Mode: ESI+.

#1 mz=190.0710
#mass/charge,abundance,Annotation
174.0586,3,
148.0604,16,C5H10NO4+ (loss of C2H2O)
144.1019,2,
144.0657,2,
131.0533,6,
130.0500,100,C5H8NO3+ (loss of C2H4O2)
128.9508,4,
128.0530,4,
102.0554,19,C4H8NO2+ (loss of C3H4O3)
87.1003,8,
86.0970,56,
84.0450,34,C4H6NO+
74.0607,6,C3H8NO+
69.0706,3,
[M+H]+ of C7H11NO5; best candidate, uncertain: N-acetyl-dl-glutamic acid, CC(=O)NC(CCC(=O)O)C(=O)O. Likely class: Carboxylic acids and derivatives. Estimated probability 0.62. tR 0.4 min.
Ranked candidates for C7H11NO5 [M+H]+: N-acetyl-dl-glutamic acid, CC(=O)NC(CCC(=O)O)C(=O)O (62%); other (38%)

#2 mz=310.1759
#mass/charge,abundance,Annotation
310.1760,39,precursor
274.0918,3,
214.1269,12,
213.1233,100,C10H17N2O3+ (loss of C5H7NO)
196.1161,2,
195.1129,15,C10H15N2O2+
167.1178,5,C9H15N2O+
167.0339,2,
126.0551,25,C6H8NO2+
121.0286,2,
116.0709,24,C5H10NO2+
98.0605,22,C5H8NO+
71.0691,4,
70.0658,78,C4H8N+
[M+H]+ of C15H23N3O4; probably Pro-Pro-Pro, O=C(O)C1CCCN1C(=O)C1CCCN1C(=O)C1CCCN1 or a near isomer. Estimated probability 0.78. tR 0.4 min.
Ranked candidates for C15H23N3O4 [M+H]+: Pro-Pro-Pro, O=C(O)C1CCCN1C(=O)C1CCCN1C(=O)C1CCCN1 (78%); other (22%)

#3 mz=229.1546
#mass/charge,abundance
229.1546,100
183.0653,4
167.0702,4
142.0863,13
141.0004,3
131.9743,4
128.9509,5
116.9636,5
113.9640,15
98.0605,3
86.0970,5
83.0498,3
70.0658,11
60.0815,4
Composition C11H21N2O3+; not identified further. A better scan would help confirm this. tR 0.4 min.

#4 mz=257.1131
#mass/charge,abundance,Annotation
257.1130,100,precursor
240.0864,34,
184.0735,7,
144.0226,76,
127.0503,16,C5H7N2O2+
126.0122,52,
125.0711,90,C6H9N2O+
125.0044,7,
124.9999,10,
116.0279,26,
108.0447,22,C6H6NO+
104.1074,97,C5H14NO+
86.0970,9,C5H12N+
70.0658,7,C4H8N+
[M+H]+ of C11H16N2O5; best candidate, uncertain: 1-(beta-Ribofuranosyl)-1,4-dihydronicotinamide, NC(=O)C1=CN(C2OC(CO)C(O)C2O)C=CC1. Estimated probability 0.62. tR 0.4 min.
Ranked candidates for C11H16N2O5 [M+H]+: 1-(beta-Ribofuranosyl)-1,4-dihydronicotinamide, NC(=O)C1=CN(C2OC(CO)C(O)C2O)C=CC1 (62%); other (38%)

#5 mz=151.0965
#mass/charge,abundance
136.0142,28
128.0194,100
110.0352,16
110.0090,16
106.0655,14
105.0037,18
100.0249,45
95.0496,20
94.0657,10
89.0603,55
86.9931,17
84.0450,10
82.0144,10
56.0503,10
Composition C6H15O4+; not identified further. Much of the strong signal is not assigned to this ion. tR 0.4 min.

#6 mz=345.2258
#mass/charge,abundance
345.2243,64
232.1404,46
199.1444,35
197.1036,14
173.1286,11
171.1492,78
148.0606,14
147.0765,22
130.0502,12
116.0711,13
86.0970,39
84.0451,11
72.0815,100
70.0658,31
Small ions: 173.1286 C8H17N2O2+, 171.1492 C9H19N2O+, 130.0502 C5H8NO3+, 116.0711 C5H10NO2+, 86.0970 C5H12N+, 84.0451 C4H6NO+, 72.0815 C4H10N+, 70.0658 C4H8N+. Often a marker: 86.0970 (leucine or isoleucine immonium), 70.0658 (proline immonium); isomers are possible. tR 0.4 min.

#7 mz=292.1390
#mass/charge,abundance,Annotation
276.1440,100,
268.8910,48,
258.1335,49,
230.1390,30,C11H20NO4+ (loss of CH2O3)
179.0486,26,
147.0764,42,
130.0500,30,C5H8NO3+
129.1025,22,
120.0810,63,C8H10N+
115.0756,58,C6H11O2+
86.0970,35,C5H12N+
84.0814,80,C5H10N+
71.0498,32,C4H7O+
70.0659,22,C4H8N+
Composition C12H22NO7+; not identified further. Estimated probability 0.92. tR 0.4 min.

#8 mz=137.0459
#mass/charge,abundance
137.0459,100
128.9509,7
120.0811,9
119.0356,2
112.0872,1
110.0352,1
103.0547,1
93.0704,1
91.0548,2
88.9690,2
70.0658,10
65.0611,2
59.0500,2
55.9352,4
Ion C5H5N4O+, likely [M+H]+ of C5H4N4O; structure open. tR 0.5 min.

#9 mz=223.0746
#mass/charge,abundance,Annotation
223.0748,9,precursor
200.9725,9,
193.0723,4,
177.9565,5,
172.9525,4,
155.9748,11,
143.0341,4,
137.9641,6,
135.0303,5,
134.0272,100,C4H8NO2S+ (loss of C3H7NO2)
127.0392,17,C6H7O3+ (loss of CH8N2OS)
109.0288,9,C6H5O2+
88.0221,37,C3H6NS+
56.0503,7,C3H6N+
[M+H]+ of C7H14N2O4S, probably Cystathionine, NC(CCSCC(N)C(=O)O)C(=O)O. Likely class: Carboxylic acids and derivatives. Estimated probability 0.76. tR 0.5 min.
Ranked candidates for C7H14N2O4S [M+H]+: Cystathionine, NC(CCSCC(N)C(=O)O)C(=O)O (76%); other (24%)

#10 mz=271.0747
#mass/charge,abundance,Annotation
271.0746,44,precursor
237.0870,10,C11H13N2O4+ (loss of H2S)
227.0849,18,C10H15N2O2S+ (loss of CO2)
219.0766,16,C11H11N2O3+ (loss of H4OS)
176.0945,22,C10H12N2O+•
175.1190,3,
175.0866,6,C10H11N2O+ (loss of CH4O3S)
157.9897,5,
153.0740,10,
152.0707,100,C8H10NO2+
150.0550,14,C8H8NO2+
149.0711,3,
134.0602,15,C8H8NO+
70.0658,13,C4H8N+
Ion C11H15N2O4S+, likely [M+H]+ of C11H14N2O4S; structure open. Estimated probability 0.77. tR 0.5 min.
Ranked candidates for C11H14N2O4S [M+H]+: Cc1ncc(CO)c(C2NC(C(=O)O)CS2)c1O (23%); Cc1ncc(CO)c(C=NC(CS)C(=O)O)c1O (in silico) (4%); other (73%)

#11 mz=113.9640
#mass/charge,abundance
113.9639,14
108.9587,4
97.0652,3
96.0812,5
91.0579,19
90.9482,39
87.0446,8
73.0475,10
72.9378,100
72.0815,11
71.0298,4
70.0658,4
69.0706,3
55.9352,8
Reads as iron adduct ion (FeC2H4NO+). Estimated probability 0.97. tR 0.5 min.

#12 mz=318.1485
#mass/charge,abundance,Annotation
229.1007,16,C10H17N2O2S+ (loss of C3H7NO2)
221.0955,20,C8H17N2O3S+ (loss of C5H7NO)
201.1056,42,C9H17N2OS+
157.1337,14,C8H17N2O+
153.1022,56,C8H13N2O+
148.0604,20,C5H10NO4+
144.0657,13,C6H10NO3+
143.1179,13,C7H15N2O+
120.0810,18,C8H10N+
104.0533,17,C4H10NS+
102.0554,37,C4H8NO2+
99.0445,37,C5H7O2+
86.0970,36,C5H12N+
70.0658,100,C4H8N+
Tentatively Pro-Met-Ala, CSCCC(NC(=O)C1CCCN1)C(=O)NC(C)C(=O)O or a related isomer (C13H23N3O4S, [M+H]+). Estimated probability 0.62. tR 0.5 min.
Ranked candidates for C13H23N3O4S [M+H]+: Pro-Met-Ala, CSCCC(NC(=O)C1CCCN1)C(=O)NC(C)C(=O)O (62%); other (38%)

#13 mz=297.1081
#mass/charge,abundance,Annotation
280.1179,84,
262.1073,33,
251.1025,26,C12H15N2O4+ (loss of CH2O2)
234.1124,70,
216.0654,12,C12H10NO3+ (loss of CH7NO3)
182.0811,47,C9H12NO3+
166.0724,100,C5H12NO5+
165.0546,43,C9H9O3+
136.0757,47,C8H10NO+
132.0808,23,C9H10N+
131.0578,18,
120.0810,37,C8H10N+
88.0398,29,C3H6NO2+
85.0403,19,C3H5N2O+
Tentatively Aspartyltyrosine, NC(CC(=O)O)C(=O)NC(Cc1ccc(O)cc1)C(=O)O or a related isomer (C13H16N2O6, [M+H]+). Estimated probability 0.59. tR 0.5 min.
Ranked candidates for C13H16N2O6 [M+H]+: Aspartyltyrosine, NC(CC(=O)O)C(=O)NC(Cc1ccc(O)cc1)C(=O)O (59%); NC(CC(=O)NC(Cc1ccc(O)cc1)C(=O)O)C(=O)O (8%); other (33%)

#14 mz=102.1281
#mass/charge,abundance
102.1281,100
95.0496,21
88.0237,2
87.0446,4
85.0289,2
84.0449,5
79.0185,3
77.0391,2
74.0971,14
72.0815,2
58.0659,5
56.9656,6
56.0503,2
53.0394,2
Composition C6H16N+; not identified further. A better scan would help confirm this. tR 0.5 min.

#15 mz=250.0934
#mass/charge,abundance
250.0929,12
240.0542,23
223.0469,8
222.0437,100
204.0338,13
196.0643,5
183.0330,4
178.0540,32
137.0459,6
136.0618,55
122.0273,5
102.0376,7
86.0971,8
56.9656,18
Composition C10H12N5O3+; not identified further. A better scan would help confirm this. Much of the strong signal is not assigned to this ion. tR 0.5 min.

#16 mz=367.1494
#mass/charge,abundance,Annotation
247.1075,19,
239.1025,16,C11H15N2O4+
230.0811,45,C13H12NO3+
229.0971,30,C13H13N2O2+
222.0435,25,
188.0708,20,C11H10NO2+
184.0757,13,C12H10NO+
166.0863,71,C9H12NO2+
156.0806,19,C11H10N+
144.0807,25,C10H10N+
141.0659,13,C6H9N2O2+
136.0758,100,C8H10NO+
120.0810,90,C8H10N+
70.0658,13,C4H8N+
Ion C17H23N2O7+, likely [M+H]+ of C17H22N2O7; structure open. Estimated probability 0.77. tR 0.5 min.
Ranked candidates for C17H22N2O7 [M+H]+: Tryptophan 2-C-mannoside, NC(Cc1c(C2OC(CO)C(O)C(O)C2O)[nH]c2ccccc12)C(=O)O (28%); 1-beta-D-Glucopyranosyl-L-tryptophan, NC(Cc1cn(C2OC(CO)C(O)C(O)C2O)c2ccccc12)C(=O)O (7%); other (65%)

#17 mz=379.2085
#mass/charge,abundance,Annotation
379.2087,69,precursor
234.0793,10,
233.1438,9,
232.1404,100,C8H18N5O3+
215.1140,9,C8H15N4O3+
214.1300,11,C8H16N5O2+
197.1033,29,C8H13N4O2+
166.0863,8,C9H12NO2+
140.0818,13,C6H10N3O+
130.0499,13,C5H8NO3+
120.0809,21,C8H10N+
115.0868,6,C5H11N2O+
100.0510,6,C3H6N3O+
70.0658,22,C4H8N+
[M+H]+ of C17H26N6O4; probably Gly-Arg-Phe, NCC(=O)NC(CCCN=C(N)N)C(=O)NC(Cc1ccccc1)C(=O)O or a near isomer. Likely class: Polypeptides. Estimated probability 0.70. tR 0.5 min.
Ranked candidates for C17H26N6O4 [M+H]+: Gly-Arg-Phe, NCC(=O)NC(CCCN=C(N)N)C(=O)NC(Cc1ccccc1)C(=O)O (70%); other (30%)

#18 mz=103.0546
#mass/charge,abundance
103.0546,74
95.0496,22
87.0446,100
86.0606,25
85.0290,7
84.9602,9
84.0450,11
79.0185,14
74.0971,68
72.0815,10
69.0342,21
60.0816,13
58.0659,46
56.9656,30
Ion formula probably C8H7+. May be an in-source fragment. tR 0.5 min.

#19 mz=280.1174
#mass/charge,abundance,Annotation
280.1174,43,precursor
262.1070,46,
235.1159,18,
234.1124,100,C13H16NO3+ (loss of CH2O2)
216.1020,19,C13H14NO2+ (loss of CH2O2 + H2O)
198.0914,14,C13H12NO+ (loss of CH6O4)
156.0809,16,C11H10N+
132.0810,36,C9H10N+
131.0578,25,
120.0811,71,C8H10N+
110.0718,22,
91.0547,16,C7H7+
86.0970,15,C5H12N+
74.0971,14,C4H12N+
Ion formula probably C14H18NO5+. Estimated probability 0.59. tR 0.6 min.

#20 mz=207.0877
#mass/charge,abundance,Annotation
207.0877,90,precursor
184.9697,3,
138.0491,6,
137.0459,100,C5H5N4O+ (loss of C4H6O)
109.0287,3,
103.0394,3,
87.0446,2,
81.0341,2,
71.0498,26,C4H7O+
Ion C9H11N4O2+, likely [M+H]+ of C9H10N4O2; structure open. Estimated probability 0.81. tR 0.6 min.
Ranked candidates for C9H10N4O2 [M+H]+: CC(=O)CCn1cnc2c(=O)[nH]cnc21 (in silico) (9%); CC(=O)CCn1cnc2nc[nH]c(=O)c21 (in silico) (5%); 9-(oxolan-2-yl)-1H-purin-6-one, O=c1[nH]cnc2c1ncn2C1CCCO1 (4%); 9-[(Z)-4-hydroxybut-2-enyl]-1H-purin-6-one, O=c1[nH]cnc2c1ncn2CC=CCO (3%); other (79%)

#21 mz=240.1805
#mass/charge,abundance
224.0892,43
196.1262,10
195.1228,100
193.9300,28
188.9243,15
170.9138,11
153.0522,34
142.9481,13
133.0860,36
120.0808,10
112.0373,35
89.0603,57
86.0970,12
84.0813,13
[M+NH4]+ of C10H22O5; best candidate, uncertain: 3,6,9,12-Tetraoxatetradecan-1-ol, CCOCCOCCOCCOCCO. tR 0.6 min.

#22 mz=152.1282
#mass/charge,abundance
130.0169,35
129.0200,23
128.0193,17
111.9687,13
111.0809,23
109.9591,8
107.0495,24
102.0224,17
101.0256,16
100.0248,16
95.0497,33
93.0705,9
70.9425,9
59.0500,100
Ion C6H18NO3+, likely [M+NH4]+ of C6H14O3; structure open. Much of the strong signal is not assigned to this ion. tR 0.6 min.

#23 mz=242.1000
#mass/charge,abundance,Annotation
242.0999,100,precursor
224.0896,8,C9H15NNaO4+ (loss of H2O)
153.0523,9,C6H10NaO3+ (loss of C3H7NO2)
127.0392,14,C6H7O3+
112.0372,10,C3H7NNaO2+
109.0288,24,C6H5O2+
99.0445,6,C5H7O2+
98.9846,33,
97.0290,4,C5H5O2+
86.0970,3,C5H12N+
85.0289,5,C4H5O2+
83.0609,3,
81.0341,4,C5H5O+
69.0342,4,C4H5O+
[M+Na]+ of C9H17NO5, probably pantothenic acid, CC(C)(CO)C(O)C(=O)NCCC(=O)O. Estimated probability 0.80. tR 0.6 min.
Ranked candidates for C9H17NO5 [M+Na]+: pantothenic acid, CC(C)(CO)C(O)C(=O)NCCC(=O)O (80%); other (20%)

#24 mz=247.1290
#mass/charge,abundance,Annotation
247.1287,23,precursor
224.9276,16,
212.0915,30,C10H14NO4+ (loss of H2O + NH3)
201.1234,88,C9H17N2O3+ (loss of CH2O2)
187.1077,25,C8H15N2O3+ (loss of C2H4O2)
166.0862,32,C9H12NO2+ (loss of CH7NO3)
156.1021,16,C8H14NO2+ (loss of C2H5NO3)
143.0703,20,C7H11O3+
141.1023,40,C7H13N2O+
132.1020,75,C6H14NO2+
104.0533,18,
88.0399,56,C3H6NO2+
86.0970,100,C5H12N+
69.0706,17,C5H9+
Ion C10H19N2O5+, likely [M+H]+ of C10H18N2O5; structure open. Estimated probability 0.97. tR 0.6 min.
Ranked candidates for C10H18N2O5 [M+H]+: aspartylleucine, CC(C)CC(NC(=O)C(N)CC(=O)O)C(=O)O (30%); Asp-Ile, CCC(C)C(NC(=O)C(N)CC(=O)O)C(=O)O (23%); other (47%)

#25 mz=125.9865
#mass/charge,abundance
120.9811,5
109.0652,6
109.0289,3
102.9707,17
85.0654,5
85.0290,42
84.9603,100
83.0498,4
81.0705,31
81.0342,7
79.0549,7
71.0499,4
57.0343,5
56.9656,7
Reads as calcium adduct ion (CaC3H4NO2+). Estimated probability 0.67. tR 0.6 min.

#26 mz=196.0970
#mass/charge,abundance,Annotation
196.0969,4,precursor
179.0703,26,C10H11O3+ (loss of NH3)
172.9776,4,
172.9524,16,
154.9419,5,
149.9616,4,
147.0442,12,C9H7O2+ (loss of CH7NO)
138.0631,6,
137.0790,9,
137.0598,49,C8H9O2+ (loss of C2H5NO)
136.0758,100,C8H10NO+ tyrosine immonium
126.9721,4,
119.0495,14,C8H7O+ (loss of C2H7NO2)
91.0548,4,C7H7+ benzyl/tropylium
[M+H]+ of C10H13NO3, probably Tyrosine methyl ester, COC(=O)C(N)Cc1ccc(O)cc1. Estimated probability 0.77. tR 0.7 min.
Ranked candidates for C10H13NO3 [M+H]+: Tyrosine methyl ester, COC(=O)C(N)Cc1ccc(O)cc1 (77%); other (23%)

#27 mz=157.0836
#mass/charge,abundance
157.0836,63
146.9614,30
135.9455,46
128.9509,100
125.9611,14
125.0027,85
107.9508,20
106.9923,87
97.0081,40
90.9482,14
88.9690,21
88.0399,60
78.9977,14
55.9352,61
Ion formula probably C6H14NaO3+. This ion alone may not settle the call. Much of the strong signal is not assigned to this ion. tR 0.7 min.

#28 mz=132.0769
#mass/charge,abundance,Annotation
132.0769,59,precursor
122.0195,3,
116.0346,3,
114.0666,3,
113.9640,12,
91.0589,4,
90.9483,6,
90.0555,100,C3H8NO2+ (loss of CH2N2)
88.0399,36,C3H6NO2+ (loss of CH4N2)
87.1003,6,
87.0559,4,
86.0970,82,
74.0243,48,C2H4NO2+ (loss of C2H6N2)
72.9378,18,
[M+H]+ of C4H9N3O2, probably Creatine, CN(CC(=O)O)C(=N)N. Estimated probability 0.85. tR 0.7 min.
Ranked candidates for C4H9N3O2 [M+H]+: Creatine, CN(CC(=O)O)C(=N)N (85%); other (15%)

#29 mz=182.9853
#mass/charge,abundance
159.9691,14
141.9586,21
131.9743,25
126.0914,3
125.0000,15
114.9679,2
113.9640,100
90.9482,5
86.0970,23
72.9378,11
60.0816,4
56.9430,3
Likely inorganic or metal-containing ion. Estimated probability 0.80. tR 0.7 min.

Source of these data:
Organism or sample type: Homo sapiens
Instrument: Q Exactive
Study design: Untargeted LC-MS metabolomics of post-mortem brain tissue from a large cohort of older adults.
Material: brain tissue
Title: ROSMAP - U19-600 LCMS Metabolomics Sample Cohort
